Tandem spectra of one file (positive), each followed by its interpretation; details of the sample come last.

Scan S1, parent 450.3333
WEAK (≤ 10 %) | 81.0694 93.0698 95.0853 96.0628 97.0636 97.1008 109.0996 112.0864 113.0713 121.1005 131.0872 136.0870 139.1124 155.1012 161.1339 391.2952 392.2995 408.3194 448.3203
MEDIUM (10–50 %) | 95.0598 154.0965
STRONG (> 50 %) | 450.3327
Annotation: Tentative composition C25H44N3O4+. Confidence 0.59. Elutes at 212 s.
Fragment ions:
  450.3327 C25H44N3O4+ precursor
  391.2952 C23H39N2O3+ (loss of C2H5NO)
  154.0965 C7H12N3O+
  139.1124 C9H15O+
  136.0870 C7H10N3+
  121.1005 C9H13+
  113.0713 C5H9N2O+
  112.0864 C5H10N3+
  97.1008 C7H13+
  95.0853 C7H11+
  95.0598 C5H7N2+
  93.0698 C7H9+
  81.0694 C6H9+

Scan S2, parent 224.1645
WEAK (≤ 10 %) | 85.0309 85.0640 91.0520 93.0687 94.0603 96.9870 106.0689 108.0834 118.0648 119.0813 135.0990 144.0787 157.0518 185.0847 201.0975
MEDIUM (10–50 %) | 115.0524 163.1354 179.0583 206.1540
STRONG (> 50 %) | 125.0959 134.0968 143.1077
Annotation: C13H22NO2+; most likely C13H21NO2 as [M+H]+. No structure assigned. Confidence 0.80. Elutes at 216 s.
Fragment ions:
  206.1540 C13H20NO+ (loss of H2O)
  163.1354 C11H17N+•
  134.0968 C9H12N+ (loss of C4H10O2)
  125.0959 C8H13O+ (loss of C5H9NO)
  118.0648 C8H8N+
  85.0640 C5H9O+

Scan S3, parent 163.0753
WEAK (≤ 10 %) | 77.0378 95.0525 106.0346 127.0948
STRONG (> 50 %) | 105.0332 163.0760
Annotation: C10H11O2+; most likely C10H10O2 as [M+H]+. No structure assigned. A better scan would help confirm this. Confidence 0.88. Elutes at 210 s.
Fragment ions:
  163.0760 C10H11O2+ precursor
  105.0332 C7H5O+ (loss of C3H6O)
  77.0378 C6H5+ (loss of C4H6O2)
Structure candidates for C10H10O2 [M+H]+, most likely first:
  Benzoylacetone, CC(=O)CC(=O)c1ccccc1, p=23%
  Allyl benzoate, C=CCOC(=O)c1ccccc1, p=14%
  cyclopropyl benzoate, O=C(OC1CC1)c1ccccc1, p=10%
  other, p=53%

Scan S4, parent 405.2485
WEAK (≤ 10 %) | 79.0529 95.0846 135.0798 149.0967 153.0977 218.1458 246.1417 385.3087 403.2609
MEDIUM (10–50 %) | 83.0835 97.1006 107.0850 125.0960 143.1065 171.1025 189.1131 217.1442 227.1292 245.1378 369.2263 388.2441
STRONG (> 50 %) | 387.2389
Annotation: The ion is C20H37O8+. Elutes at 212 s.

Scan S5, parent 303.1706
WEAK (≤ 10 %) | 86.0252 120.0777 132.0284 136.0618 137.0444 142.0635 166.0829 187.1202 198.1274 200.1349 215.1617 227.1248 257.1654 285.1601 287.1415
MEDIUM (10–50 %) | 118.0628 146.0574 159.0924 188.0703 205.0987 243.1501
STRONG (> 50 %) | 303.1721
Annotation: Precursor loses H2O to 285.1601, CH2O2 to 257.1654, C2H4O2 to 243.1501. Elutes at 217 s.

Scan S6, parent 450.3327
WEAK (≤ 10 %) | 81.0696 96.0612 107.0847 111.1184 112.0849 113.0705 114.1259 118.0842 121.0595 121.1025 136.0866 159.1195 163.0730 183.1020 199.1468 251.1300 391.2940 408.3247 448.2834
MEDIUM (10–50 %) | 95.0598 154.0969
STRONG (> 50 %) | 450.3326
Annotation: Tentative composition C25H44N3O4+. Confidence 0.77. Elutes at 213 s.
Fragment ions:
  450.3326 C25H44N3O4+ precursor
  391.2940 C23H39N2O3+ (loss of C2H5NO)
  199.1468 C15H19+
  183.1020 C10H15O3+
  154.0969 C7H12N3O+
  136.0866 C7H10N3+
  113.0705 C5H9N2O+
  107.0847 C8H11+
  95.0598 C5H7N2+
  81.0696 C6H9+

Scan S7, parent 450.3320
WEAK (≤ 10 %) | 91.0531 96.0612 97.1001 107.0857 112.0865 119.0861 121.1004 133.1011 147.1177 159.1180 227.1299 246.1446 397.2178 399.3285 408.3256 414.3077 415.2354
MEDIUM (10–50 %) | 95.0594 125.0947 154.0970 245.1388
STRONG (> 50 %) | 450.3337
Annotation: Tentative composition C25H44N3O4+. A better scan would help confirm this. Confidence 0.76. Elutes at 216 s.
Fragment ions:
  450.3337 C25H44N3O4+ precursor
  227.1299 C15H17NO+•
  154.0970 C7H12N3O+
  133.1011 C10H13+
  121.1004 C9H13+
  119.0861 C9H11+
  112.0865 C5H10N3+
  107.0857 C8H11+
  97.1001 C7H13+
  95.0594 C5H7N2+

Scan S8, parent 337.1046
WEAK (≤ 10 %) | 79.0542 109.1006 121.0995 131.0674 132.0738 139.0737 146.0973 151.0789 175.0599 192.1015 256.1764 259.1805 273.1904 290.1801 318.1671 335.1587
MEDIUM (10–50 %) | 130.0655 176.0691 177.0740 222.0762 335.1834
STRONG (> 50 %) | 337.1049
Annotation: The ion is C18H18NaO5+. Another ion of the same compound would help confirm this. Elutes at 210 s.

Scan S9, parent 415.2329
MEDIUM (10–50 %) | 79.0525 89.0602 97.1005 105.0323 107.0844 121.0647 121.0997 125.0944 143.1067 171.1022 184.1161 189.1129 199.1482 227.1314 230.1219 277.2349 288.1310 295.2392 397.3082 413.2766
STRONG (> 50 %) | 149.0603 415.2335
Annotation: Tentative composition C21H35O8+. A better scan would help confirm this. Elutes at 217 s.

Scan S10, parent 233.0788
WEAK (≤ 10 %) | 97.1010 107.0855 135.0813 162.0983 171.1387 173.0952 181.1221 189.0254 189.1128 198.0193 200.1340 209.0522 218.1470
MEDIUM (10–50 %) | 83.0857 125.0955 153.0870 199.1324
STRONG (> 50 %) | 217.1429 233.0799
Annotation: By mass alone: 125.0955 C8H13O+, 107.0855 C8H11+, 97.1010 C7H13+, 83.0857 C6H11+. Elutes at 221 s.

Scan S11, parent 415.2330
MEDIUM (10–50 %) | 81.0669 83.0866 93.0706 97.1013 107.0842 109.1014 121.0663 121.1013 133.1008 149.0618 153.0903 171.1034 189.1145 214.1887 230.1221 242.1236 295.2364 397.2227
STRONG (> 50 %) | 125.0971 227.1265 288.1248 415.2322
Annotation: Tentative composition C21H35O8+. A better scan would help confirm this. Elutes at 216 s.

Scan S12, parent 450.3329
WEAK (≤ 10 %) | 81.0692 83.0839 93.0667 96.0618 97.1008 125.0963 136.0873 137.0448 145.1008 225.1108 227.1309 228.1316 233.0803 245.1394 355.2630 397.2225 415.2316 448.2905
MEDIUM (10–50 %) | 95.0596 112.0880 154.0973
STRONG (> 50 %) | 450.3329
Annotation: Tentative composition C25H44N3O4+. A better scan would help confirm this. Confidence 0.76. Elutes at 220 s.
Fragment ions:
  450.3329 C25H44N3O4+ precursor
  355.2630 C24H35O2+ (loss of CH9N3O2)
  233.0803 C13H13O4+
  227.1309 C15H17NO+•
  154.0973 C7H12N3O+
  145.1008 C11H13+
  136.0873 C7H10N3+
  125.0963 C8H13O+
  97.1008 C7H13+
  95.0596 C5H7N2+
  93.0667 C2H9N2O2+
  81.0692 C6H9+

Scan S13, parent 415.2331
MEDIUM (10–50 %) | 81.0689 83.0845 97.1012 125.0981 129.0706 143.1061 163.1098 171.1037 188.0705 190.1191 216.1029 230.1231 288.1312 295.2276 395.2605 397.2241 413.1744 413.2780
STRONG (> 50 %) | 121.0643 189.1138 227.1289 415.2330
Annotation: Tentative composition C21H35O8+. A better scan would help confirm this. Elutes at 220 s.

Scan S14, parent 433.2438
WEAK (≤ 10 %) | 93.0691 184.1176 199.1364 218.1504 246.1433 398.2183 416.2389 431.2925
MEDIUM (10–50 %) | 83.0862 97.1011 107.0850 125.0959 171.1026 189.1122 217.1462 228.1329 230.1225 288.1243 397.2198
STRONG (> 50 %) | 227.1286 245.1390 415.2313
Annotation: The ion is C21H37O9+. Elutes at 221 s.

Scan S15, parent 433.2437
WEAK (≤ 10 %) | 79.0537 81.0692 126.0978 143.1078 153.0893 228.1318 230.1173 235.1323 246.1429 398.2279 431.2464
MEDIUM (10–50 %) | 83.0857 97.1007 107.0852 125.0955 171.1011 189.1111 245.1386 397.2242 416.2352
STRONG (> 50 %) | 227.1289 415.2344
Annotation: The ion is C21H37O9+. Elutes at 219 s.

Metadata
Organism or sample type: Homo sapiens
Instrument: maXis
This injection: treatment: antibiotic use within <1 week; clinical group: vaginal birth; material: stool; extract: 90% EtOH
Study: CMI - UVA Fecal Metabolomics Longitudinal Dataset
